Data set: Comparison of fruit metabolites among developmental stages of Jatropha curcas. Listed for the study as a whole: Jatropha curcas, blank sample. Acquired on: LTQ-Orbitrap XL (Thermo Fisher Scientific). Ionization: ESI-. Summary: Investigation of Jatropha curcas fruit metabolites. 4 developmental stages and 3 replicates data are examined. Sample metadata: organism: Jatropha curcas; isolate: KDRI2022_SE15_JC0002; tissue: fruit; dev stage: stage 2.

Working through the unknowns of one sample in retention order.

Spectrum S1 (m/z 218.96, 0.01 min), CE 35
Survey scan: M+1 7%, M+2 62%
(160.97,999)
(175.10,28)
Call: Best ion formula, uncertain: C8H5Cl2O3-.

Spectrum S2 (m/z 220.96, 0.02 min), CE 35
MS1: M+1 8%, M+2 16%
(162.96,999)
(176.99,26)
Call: Ion formula C8H5Cl2O3-; adduct and structure open. The selected precursor is its M+2 isotope peak.

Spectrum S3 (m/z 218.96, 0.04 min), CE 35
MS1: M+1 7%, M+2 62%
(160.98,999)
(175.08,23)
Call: Best ion formula, uncertain: C8H5Cl2O3-. This scan alone may not settle the call.

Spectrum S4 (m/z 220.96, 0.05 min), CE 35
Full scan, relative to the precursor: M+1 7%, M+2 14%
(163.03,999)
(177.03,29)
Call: Best ion formula, uncertain: C8H5Cl2O3-. The selected precursor is its M+2 isotope peak.

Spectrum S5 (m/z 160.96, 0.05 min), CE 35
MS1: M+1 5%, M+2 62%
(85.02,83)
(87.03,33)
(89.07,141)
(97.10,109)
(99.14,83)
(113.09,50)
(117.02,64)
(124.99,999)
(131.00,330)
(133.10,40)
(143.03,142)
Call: Best ion formula, uncertain: C6H3Cl2O-. Possibly formed in the source.

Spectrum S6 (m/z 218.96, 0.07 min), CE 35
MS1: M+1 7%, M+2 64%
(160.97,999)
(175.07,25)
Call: Best ion formula, uncertain: C8H5Cl2O3-.

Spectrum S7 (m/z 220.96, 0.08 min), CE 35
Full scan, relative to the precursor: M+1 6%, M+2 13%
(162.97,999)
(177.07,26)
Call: Tentatively 2,4-Dichlorophenoxyacetic acid, O=C(O)COc1ccc(Cl)cc1Cl (C8H6Cl2O3, [M-H]-). The selected precursor is its M+2 isotope peak. (p = 0.67)

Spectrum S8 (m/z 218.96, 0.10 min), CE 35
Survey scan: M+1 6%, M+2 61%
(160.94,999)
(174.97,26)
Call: Best ion formula, uncertain: C8H5Cl2O3-.
